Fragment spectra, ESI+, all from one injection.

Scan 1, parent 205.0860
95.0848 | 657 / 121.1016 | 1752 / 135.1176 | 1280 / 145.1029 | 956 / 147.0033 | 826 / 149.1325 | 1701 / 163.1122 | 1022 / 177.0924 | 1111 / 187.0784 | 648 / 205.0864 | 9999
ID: Best ion formula, uncertain: C12H13O3+. Elutes at 14.0 min.

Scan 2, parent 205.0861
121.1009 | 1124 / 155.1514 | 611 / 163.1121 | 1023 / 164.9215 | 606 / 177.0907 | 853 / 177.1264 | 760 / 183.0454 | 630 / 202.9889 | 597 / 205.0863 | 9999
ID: Best ion formula, uncertain: C12H13O3+. Elutes at 14.1 min.

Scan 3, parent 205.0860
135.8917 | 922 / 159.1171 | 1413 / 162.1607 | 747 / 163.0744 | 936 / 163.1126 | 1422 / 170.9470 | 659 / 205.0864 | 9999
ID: Best ion formula, uncertain: C12H13O3+. A better scan would help confirm this. Elutes at 13.1 min.

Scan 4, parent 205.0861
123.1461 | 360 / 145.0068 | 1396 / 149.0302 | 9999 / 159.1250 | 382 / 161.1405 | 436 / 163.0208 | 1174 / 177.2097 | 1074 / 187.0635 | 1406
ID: Best ion formula, uncertain: C12H13O3+. A better scan would help confirm this. Much of the strong signal is not assigned to this ion. Elutes at 13.2 min.

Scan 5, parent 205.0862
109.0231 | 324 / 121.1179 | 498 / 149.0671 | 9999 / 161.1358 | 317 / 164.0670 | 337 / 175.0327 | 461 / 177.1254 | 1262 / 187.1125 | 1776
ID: Best ion formula, uncertain: C12H13O3+. A better scan would help confirm this. Much of the strong signal is not assigned to this ion. Elutes at 13.4 min.

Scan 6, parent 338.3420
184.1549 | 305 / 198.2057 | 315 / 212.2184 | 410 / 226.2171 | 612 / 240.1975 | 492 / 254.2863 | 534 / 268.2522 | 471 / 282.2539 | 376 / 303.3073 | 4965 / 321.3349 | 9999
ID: Best ion formula, uncertain: C22H44NO+. Much of the strong signal is not assigned to this ion. Elutes at 14.2 min.

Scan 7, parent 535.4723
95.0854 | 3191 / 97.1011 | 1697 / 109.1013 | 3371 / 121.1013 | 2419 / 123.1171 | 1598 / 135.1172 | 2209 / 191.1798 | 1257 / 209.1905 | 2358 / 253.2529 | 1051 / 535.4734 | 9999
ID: Best ion formula, uncertain: C34H63O4+. Elutes at 13.7 min.
Fragment ions: 535.4734 C34H63O4+ (precursor); 253.2529 C17H33O+; 209.1905 C14H25O+; 191.1798 C14H23+; 135.1172 C10H15+; 123.1171 C9H15+; 121.1013 C9H13+; 109.1013 C8H13+; 97.1011 C7H13+; 95.0854 C7H11+

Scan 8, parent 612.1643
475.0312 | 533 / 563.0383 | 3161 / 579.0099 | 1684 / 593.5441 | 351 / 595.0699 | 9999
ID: Likely siloxane background ion. A better scan would help confirm this. Confidence 0.93. Elutes at 14.2 min.

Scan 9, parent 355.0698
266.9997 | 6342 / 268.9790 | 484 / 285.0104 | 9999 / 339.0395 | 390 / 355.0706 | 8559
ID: Likely siloxane background ion. Confidence 0.95. Elutes at 13.8 min.

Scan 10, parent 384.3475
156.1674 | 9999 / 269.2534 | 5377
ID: Best ion formula, uncertain: C23H46NO3+. Elutes at 13.0 min.

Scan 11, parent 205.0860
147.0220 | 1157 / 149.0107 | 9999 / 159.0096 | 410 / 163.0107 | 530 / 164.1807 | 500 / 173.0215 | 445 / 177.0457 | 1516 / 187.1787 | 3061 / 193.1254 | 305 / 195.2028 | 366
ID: Best ion formula, uncertain: C12H13O3+. A better scan would help confirm this. Much of the strong signal is not assigned to this ion. Elutes at 14.0 min.

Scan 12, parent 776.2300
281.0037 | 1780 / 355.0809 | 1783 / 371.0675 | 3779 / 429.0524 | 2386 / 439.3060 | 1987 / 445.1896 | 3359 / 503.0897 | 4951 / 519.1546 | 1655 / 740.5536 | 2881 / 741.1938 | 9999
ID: Likely siloxane background ion. A better scan would help confirm this. Confidence 0.85. Elutes at 13.9 min.

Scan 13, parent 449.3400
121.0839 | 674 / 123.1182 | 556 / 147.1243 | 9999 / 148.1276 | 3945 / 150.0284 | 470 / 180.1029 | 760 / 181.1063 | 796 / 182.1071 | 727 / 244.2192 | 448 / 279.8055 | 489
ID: Best ion formula, uncertain: C26H45N2O4+. A better scan would help confirm this. Elutes at 13.4 min.

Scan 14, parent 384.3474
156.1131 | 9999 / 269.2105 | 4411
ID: Ion formula C23H46NO3+; adduct and structure open. A better scan would help confirm this. Elutes at 13.6 min.

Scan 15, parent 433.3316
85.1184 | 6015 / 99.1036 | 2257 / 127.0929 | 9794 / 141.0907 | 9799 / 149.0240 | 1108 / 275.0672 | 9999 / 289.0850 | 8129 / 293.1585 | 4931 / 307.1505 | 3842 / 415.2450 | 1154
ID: Best ion formula, uncertain: C27H45O4+. A better scan would help confirm this. Much of the strong signal is not assigned to this ion. Elutes at 14.0 min.

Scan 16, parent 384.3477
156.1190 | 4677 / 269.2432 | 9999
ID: Ion formula C23H46NO3+; adduct and structure open. A better scan would help confirm this. Elutes at 13.4 min.

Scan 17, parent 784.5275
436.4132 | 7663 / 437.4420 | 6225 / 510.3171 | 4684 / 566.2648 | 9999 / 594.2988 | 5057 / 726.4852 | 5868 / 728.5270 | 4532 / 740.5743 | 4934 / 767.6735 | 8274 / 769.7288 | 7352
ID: Best ion formula, uncertain: C48H70N3O6+. Another ion of the same compound would help confirm this. Elutes at 14.3 min.

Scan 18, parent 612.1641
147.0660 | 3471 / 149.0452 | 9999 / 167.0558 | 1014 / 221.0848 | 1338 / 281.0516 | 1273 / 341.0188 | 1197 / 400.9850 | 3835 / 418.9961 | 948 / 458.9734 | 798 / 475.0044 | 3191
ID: Likely siloxane background ion. Confidence 0.95. Elutes at 14.0 min.

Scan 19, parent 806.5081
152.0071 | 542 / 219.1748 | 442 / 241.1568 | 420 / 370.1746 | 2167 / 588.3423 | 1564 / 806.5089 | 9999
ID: [M+Na]+ of C48H69N3O6; a weak lead is CC(C)Cc1cc(Cn2c(=O)n(Cc3cc(CC(C)C)c(O)c(C(C)(C)C)c3)c(=O)n(Cc3cc(CC(C)C)c(O)c(C(C)(C)C)c3)c2=O)cc(C(C)(C)C)c1O or something close to it. Class: Benzene and substituted derivatives. Confidence 0.51. Elutes at 14.2 min.
Fragment ions: 806.5089 C48H69N3NaO6+ (precursor); 219.1748 C15H23O+; 152.0071 C3H3N3NaO3+
Ranked candidates for C48H69N3O6 [M+Na]+: Irganox 3114, CC(C)(C)c1cc(Cn2c(=O)n(Cc3cc(C(C)(C)C)c(O)c(C(C)(C)C)c3)c(=O)n(Cc3cc(C(C)(C)C)c(O)c(C(C)(C)C)c3)c2=O)cc(C(C)(C)C)c1O 0.30; CC(C)Cc1cc(Cn2c(=O)n(Cc3cc(CC(C)C)c(O)c(C(C)(C)C)c3)c(=O)n(Cc3cc(CC(C)C)c(O)c(C(C)(C)C)c3)c2=O)cc(C(C)(C)C)c1O 0.03; none of these 0.67

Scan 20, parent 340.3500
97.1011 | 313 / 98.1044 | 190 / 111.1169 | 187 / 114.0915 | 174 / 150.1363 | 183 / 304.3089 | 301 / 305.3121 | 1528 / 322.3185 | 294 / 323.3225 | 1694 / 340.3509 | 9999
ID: Losses from the precursor: NH3 to 323.3225, H2O + NH3 to 305.3121. Small ions: 111.1169 C8H15+, 97.1011 C7H13+. No confident formula. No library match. Elutes at 13.8 min.

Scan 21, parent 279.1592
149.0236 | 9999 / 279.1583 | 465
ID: [M+H]+ of C16H22O4; a weak lead is Dibutyl phthalate, CCCCOC(=O)c1ccccc1C(=O)OCCCC or something close to it. Class: Benzene and substituted derivatives. Confidence 0.52. Elutes at 13.9 min.
Fragment ions: 279.1583 C16H23O4+ (precursor); 149.0236 C8H5O3+
Ranked candidates for C16H22O4 [M+H]+: Dibutyl phthalate, CCCCOC(=O)c1ccccc1C(=O)OCCCC 0.52; Diisobutyl phthalate, CC(C)COC(=O)c1ccccc1C(=O)OCC(C)C 0.07; MEHP, CCCCC(CC)COC(=O)c1ccccc1C(=O)O 0.05; none of these 0.36

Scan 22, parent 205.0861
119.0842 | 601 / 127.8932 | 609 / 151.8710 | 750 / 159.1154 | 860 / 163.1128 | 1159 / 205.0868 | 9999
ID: Best ion formula, uncertain: C12H13O3+. A better scan would help confirm this. Elutes at 13.6 min.

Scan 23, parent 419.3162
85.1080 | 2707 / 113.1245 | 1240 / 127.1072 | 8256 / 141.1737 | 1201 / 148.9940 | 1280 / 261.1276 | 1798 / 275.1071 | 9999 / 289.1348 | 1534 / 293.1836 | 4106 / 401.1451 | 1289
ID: Ion formula C26H43O4+; adduct and structure open. A better scan would help confirm this. Much of the strong signal is not assigned to this ion. Elutes at 13.3 min.

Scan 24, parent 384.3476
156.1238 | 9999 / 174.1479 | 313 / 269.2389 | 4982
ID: Ion formula C23H46NO3+; adduct and structure open. A better scan would help confirm this. Elutes at 13.2 min.

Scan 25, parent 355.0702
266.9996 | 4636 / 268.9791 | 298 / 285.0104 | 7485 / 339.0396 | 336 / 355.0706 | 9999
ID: Likely siloxane background ion. Confidence 0.95. Elutes at 13.1 min.

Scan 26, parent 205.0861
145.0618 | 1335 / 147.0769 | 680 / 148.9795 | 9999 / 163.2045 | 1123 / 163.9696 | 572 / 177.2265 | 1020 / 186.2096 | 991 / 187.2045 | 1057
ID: Best ion formula, uncertain: C12H13O3+. A better scan would help confirm this. Much of the strong signal is not assigned to this ion. Elutes at 13.6 min.

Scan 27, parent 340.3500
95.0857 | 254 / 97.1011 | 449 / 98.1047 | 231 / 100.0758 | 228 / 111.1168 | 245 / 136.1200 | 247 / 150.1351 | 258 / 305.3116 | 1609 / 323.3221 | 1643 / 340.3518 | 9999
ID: Losses from the precursor: NH3 to 323.3221, H2O + NH3 to 305.3116. Small ions: 111.1168 C8H15+, 97.1011 C7H13+, 95.0857 C7H11+. No confident formula. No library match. Elutes at 13.9 min.

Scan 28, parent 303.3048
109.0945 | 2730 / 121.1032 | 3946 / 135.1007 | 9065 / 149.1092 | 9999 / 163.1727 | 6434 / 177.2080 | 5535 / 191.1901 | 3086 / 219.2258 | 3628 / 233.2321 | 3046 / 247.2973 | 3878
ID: Ion formula C22H39+; adduct and structure open. A better scan would help confirm this. Much of the strong signal is not assigned to this ion. Elutes at 14.0 min.

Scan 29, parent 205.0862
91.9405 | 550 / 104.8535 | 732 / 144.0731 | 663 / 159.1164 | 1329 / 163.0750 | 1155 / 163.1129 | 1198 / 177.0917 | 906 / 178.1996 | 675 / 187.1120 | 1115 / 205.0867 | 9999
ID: Best ion formula, uncertain: C12H13O3+. A better scan would help confirm this. Elutes at 13.4 min.

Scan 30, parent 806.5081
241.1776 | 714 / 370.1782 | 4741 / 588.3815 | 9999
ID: Likely formula C48H69N3O6 ([M+Na]+, ion C48H69N3NaO6+). Class: Benzene and substituted derivatives. A better scan would help confirm this. Confidence 0.75. Elutes at 14.2 min.
Fragment ions: 241.1776 C12H26NaO3+
Ranked candidates for C48H69N3O6 [M+Na]+: Irganox 3114, CC(C)(C)c1cc(Cn2c(=O)n(Cc3cc(C(C)(C)C)c(O)c(C(C)(C)C)c3)c(=O)n(Cc3cc(C(C)(C)C)c(O)c(C(C)(C)C)c3)c2=O)cc(C(C)(C)C)c1O 0.30; none of these 0.70

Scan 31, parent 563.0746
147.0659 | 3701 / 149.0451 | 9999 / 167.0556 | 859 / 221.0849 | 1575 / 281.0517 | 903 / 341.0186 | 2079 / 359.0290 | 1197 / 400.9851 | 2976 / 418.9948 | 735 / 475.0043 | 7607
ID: Likely siloxane background ion. Confidence 0.95. Elutes at 14.1 min.

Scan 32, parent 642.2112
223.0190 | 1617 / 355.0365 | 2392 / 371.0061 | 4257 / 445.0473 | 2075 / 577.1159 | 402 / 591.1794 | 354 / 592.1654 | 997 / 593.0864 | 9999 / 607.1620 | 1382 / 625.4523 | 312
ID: Likely siloxane background ion. A better scan would help confirm this. Confidence 0.93. Elutes at 13.2 min.

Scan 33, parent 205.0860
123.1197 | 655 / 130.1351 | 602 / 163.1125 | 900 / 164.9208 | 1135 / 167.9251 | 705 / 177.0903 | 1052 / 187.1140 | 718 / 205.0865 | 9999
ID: Ion formula C12H13O3+; adduct and structure open. A better scan would help confirm this. Elutes at 12.9 min.

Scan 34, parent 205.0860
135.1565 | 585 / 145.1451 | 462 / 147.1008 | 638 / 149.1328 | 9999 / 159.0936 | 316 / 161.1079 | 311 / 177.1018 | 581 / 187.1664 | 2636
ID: Best ion formula, uncertain: C12H13O3+. A better scan would help confirm this. Much of the strong signal is not assigned to this ion. Elutes at 12.9 min.

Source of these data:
Sample origin: Homo sapiens
Acquired on: LTQ Velos ETD
Method: LC-MS/MS lipidomics, positive mode
Clinical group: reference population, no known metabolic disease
Material: cerebrospinal fluid
Data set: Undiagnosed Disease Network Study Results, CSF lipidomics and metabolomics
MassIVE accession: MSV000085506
